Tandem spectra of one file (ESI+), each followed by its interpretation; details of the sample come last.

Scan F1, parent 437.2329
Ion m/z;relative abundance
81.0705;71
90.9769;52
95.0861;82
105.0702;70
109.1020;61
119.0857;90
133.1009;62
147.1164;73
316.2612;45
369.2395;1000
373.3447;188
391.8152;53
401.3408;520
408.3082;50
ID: By mass alone: 147.1164 C11H15+, 119.0857 C9H11+, 95.0861 C7H11+. RT = 8.5 min

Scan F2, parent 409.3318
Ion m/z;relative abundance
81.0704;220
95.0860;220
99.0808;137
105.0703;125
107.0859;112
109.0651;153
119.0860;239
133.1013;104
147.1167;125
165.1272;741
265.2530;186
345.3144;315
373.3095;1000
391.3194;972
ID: Tentative composition C25H45O4+. RT = 8.6 min

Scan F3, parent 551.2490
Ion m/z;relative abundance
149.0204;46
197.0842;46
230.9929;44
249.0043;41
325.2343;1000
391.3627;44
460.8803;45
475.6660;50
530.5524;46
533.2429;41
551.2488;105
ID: Likely the lipid SQMG 14:0 (C23H44O11S, [M+Na]+). RT = 8.6 min

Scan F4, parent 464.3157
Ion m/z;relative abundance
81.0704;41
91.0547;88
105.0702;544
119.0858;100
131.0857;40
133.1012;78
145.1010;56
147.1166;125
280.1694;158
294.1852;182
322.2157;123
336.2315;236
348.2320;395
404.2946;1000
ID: Neutral losses: C2H4O2 to 404.2946. Ion C30H42NO3+, likely [M+H]+ of C30H41NO3; structure open. RT = 8.9 min

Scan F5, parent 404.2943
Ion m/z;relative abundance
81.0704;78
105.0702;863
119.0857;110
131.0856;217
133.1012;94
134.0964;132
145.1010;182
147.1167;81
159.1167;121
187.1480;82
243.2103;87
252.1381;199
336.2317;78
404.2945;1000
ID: Tentative composition C28H38NO+. RT = 8.7 min

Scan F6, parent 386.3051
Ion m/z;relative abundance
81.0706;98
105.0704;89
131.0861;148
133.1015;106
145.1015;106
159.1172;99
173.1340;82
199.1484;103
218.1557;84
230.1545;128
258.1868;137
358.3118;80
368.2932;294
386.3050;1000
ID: Neutral losses: CO to 358.3118. Composition C25H40NO2+; not identified further. RT = 8.6 min

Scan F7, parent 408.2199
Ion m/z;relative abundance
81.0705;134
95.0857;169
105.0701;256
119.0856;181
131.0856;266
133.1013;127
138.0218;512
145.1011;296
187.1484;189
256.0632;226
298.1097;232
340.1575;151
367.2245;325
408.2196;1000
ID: Neutral losses: C5H8 to 340.1575. By mass alone: 145.1011 C11H13+, 131.0856 C10H11+, 105.0701 C8H9+. RT = 8.5 min

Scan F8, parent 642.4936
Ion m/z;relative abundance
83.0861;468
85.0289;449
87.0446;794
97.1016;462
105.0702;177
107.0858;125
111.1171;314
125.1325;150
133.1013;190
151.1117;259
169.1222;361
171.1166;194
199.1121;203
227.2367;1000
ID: Tentative composition C36H68NO8+. RT = 8.4 min

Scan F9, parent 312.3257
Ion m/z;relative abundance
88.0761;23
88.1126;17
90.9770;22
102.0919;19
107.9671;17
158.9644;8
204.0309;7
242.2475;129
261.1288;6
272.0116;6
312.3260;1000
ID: By mass alone: 102.0919 C5H12NO+, 88.1126 C5H14N+, 88.0761 C4H10NO+. Candidate ion formulas, none certain: C20H42NO+ (score 0.85, explains 56%). If right, neutral C20H41NO, [M+H]+. RT = 9.7 min

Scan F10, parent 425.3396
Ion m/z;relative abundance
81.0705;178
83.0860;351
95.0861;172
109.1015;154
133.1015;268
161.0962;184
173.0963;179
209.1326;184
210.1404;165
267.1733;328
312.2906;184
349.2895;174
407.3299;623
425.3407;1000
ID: Neutral losses: H2O to 407.3299. Tentative composition C29H45O2+. A better scan would help confirm this. RT = 9.2 min

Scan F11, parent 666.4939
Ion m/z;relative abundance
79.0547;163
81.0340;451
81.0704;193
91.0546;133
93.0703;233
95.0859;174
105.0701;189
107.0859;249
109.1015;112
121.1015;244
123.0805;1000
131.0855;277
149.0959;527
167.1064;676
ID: By mass alone: 149.0959 C10H13O+, 123.0805 C8H11O+, 81.0340 C5H5O+. Candidate ion formulas, none certain: C38H68NO8+ (score 0.78, explains 100%). If right, neutral C38H67NO8, [M+H]+. RT = 8.3 min

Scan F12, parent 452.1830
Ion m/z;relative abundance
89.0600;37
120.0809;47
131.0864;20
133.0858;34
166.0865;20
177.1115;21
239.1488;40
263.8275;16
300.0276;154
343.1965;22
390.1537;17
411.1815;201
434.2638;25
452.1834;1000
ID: By mass alone: 133.0858 C6H13O3+, 120.0809 C8H10N+, 89.0600 C4H9O2+. Candidate ion formulas, none certain: C22H31NO7P+ (score 0.37, explains 79%). RT = 8.5 min

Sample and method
Organism: Stachytarpheta cayennensis
MS platform: Q Exactive
Sample: extract: methanol-water (4:1); method: C18 reverse phase, positive mode, Q Exactive; material: plant; latitude and longitude as deposited: 21.64 N, 158.07 W
Data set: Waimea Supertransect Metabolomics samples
